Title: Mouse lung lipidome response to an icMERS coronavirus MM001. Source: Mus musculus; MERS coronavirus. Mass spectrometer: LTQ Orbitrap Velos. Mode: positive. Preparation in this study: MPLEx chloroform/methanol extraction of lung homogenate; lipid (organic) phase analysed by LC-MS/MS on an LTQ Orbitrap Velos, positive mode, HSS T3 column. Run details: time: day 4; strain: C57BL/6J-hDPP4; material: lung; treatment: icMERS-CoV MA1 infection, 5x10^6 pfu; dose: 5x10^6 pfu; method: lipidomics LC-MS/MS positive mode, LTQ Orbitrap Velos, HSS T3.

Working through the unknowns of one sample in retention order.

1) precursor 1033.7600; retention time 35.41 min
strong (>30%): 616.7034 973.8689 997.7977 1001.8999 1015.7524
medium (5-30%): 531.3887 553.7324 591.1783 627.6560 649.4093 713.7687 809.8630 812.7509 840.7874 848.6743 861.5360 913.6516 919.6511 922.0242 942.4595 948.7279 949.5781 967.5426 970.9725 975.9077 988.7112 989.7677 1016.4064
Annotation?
Precursor loses H2O to 1015.7524, CO2 to 989.7677. Formula: undetermined. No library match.

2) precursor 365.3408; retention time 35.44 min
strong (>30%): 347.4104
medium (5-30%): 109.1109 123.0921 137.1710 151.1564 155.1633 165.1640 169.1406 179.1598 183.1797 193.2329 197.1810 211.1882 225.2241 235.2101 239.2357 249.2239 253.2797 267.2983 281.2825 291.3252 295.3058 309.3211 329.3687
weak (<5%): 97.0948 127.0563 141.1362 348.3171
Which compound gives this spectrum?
Composition C24H45O2+; not identified further. This scan alone may not settle the call. Some main peaks are unassigned, so the spectrum may be mixed.

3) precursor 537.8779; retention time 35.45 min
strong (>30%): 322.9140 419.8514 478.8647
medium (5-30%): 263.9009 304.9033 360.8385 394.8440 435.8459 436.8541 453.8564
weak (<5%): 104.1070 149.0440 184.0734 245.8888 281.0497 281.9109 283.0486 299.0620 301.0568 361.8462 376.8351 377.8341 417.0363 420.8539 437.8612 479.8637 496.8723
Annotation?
Reads as inorganic or metal-containing ion. (p = 0.80)

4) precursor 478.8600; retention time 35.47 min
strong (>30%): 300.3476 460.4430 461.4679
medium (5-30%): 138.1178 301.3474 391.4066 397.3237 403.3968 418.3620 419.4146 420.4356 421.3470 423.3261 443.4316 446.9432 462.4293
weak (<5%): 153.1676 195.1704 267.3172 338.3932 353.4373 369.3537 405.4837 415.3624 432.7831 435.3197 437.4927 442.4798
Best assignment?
Reads as inorganic or metal-containing ion. This scan alone may not settle the call. (p = 0.78)

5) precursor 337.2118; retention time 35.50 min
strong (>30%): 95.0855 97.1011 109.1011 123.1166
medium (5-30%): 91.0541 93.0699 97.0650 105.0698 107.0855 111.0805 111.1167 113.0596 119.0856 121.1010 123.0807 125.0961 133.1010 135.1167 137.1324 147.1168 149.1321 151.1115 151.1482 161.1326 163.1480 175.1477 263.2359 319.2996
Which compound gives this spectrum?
Low-mass fragments fit 163.1480 C12H19+, 161.1326 C12H17+, 151.1482 C11H19+, 149.1321 C11H17+, 147.1168 C11H15+, 137.1324 C10H17+, 135.1167 C10H15+, 133.1010 C10H13+, 123.1166 C9H15+, 121.1010 C9H13+, 119.0856 C9H11+, 111.1167 C8H15+, 109.1011 C8H13+, 107.0855 C8H11+, 105.0698 C8H9+, 97.1011 C7H13+, 95.0855 C7H11+, 93.0699 C7H9+, 91.0541 C7H7+. Candidate ion formulas, none certain: C18H29N2O4+, score 0.45. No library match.

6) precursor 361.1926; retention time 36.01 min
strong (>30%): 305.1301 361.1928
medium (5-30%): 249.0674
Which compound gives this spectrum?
Ion formula probably C21H30O3P+. (p = 0.63).
Peak formulas, by exact mass: 249.0674: C13H14O3P+ (C8H16 lost) | 305.1301: C17H22O3P+ (C4H8 lost) | 361.1928: C21H30O3P+ precursor
Possible structures for C21H29O3P [M+H]+ (probability): CC(C)(C)c1ccc(OP(C)(=O)Oc2ccc(C(C)(C)C)cc2)cc1 19% | CC(C)(C)c1ccccc1OP(C)(=O)Oc1ccccc1C(C)(C)C (in silico) 3% | other 78%

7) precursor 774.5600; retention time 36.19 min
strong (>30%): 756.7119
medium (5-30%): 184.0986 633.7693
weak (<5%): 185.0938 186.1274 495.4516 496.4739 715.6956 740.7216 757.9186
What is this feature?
Ion formula probably C42H81NO9P+. Some main peaks are unassigned, so the spectrum may be mixed.

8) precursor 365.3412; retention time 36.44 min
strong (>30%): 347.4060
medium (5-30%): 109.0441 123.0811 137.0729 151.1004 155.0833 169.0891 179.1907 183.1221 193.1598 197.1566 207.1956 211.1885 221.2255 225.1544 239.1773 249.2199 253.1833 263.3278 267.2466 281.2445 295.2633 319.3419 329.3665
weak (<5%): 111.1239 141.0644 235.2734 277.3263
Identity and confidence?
Composition C24H45O2+; not identified further. This scan alone may not settle the call. Some main peaks are unassigned, so the spectrum may be mixed.

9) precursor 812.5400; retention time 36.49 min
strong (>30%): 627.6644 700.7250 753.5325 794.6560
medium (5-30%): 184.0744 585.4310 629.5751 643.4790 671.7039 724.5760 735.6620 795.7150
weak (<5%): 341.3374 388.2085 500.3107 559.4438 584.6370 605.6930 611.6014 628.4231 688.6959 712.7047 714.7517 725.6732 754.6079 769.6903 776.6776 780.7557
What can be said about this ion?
Ion formula probably C44H79NO10P+. This scan alone may not settle the call. Some main peaks are unassigned, so the spectrum may be mixed.

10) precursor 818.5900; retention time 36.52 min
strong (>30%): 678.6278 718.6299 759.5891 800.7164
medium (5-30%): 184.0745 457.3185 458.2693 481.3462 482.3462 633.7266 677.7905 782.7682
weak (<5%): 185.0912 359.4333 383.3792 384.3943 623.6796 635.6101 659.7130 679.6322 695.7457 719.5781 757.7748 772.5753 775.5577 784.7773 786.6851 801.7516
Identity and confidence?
Ion formula probably C44H85NO10P+. (p = 0.52).
Peak formulas, by exact mass: 457.3185: C25H45O7+ | 458.2693: C23H41NO6P+ | 481.3462: C28H50O4P+ | 482.3462: C27H48NO6+ | 759.5891: C43H84O8P+ (CHNO2 lost)

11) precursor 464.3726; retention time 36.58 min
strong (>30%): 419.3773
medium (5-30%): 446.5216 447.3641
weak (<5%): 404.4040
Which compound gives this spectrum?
Ion formula probably C28H50NO4+. (p = 0.79).
Peak formulas, by exact mass: 419.3773: C27H49NO2+•

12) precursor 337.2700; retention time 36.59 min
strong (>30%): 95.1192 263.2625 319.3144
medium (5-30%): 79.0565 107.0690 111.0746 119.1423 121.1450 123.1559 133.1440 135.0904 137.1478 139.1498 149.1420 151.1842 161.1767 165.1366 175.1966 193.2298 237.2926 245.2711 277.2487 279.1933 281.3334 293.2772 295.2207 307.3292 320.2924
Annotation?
Precursor loses C2H4O2 to 277.2487. Low-mass fragments fit 161.1767 C7H21N4+, 133.1440 C5H17N4+, 107.0690 C4H11O3+. Formula: undetermined. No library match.

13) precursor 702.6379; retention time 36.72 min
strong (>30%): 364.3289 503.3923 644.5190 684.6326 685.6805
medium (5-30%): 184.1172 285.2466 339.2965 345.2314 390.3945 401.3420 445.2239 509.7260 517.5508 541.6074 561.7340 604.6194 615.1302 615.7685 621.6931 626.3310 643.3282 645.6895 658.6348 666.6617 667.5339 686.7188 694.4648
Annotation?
Ion formula probably C45H84NO4+.

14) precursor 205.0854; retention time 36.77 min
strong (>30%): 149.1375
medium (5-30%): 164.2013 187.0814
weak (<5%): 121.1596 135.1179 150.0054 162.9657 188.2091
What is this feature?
Ion formula probably C12H13O3+. This scan alone may not settle the call. Some main peaks are unassigned, so the spectrum may be mixed.

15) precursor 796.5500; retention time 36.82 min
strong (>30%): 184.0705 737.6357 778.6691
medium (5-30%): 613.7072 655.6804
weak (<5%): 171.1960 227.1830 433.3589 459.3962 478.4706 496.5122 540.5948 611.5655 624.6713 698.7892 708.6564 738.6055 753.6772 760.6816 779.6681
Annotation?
Ion formula probably C44H79NO9P+.
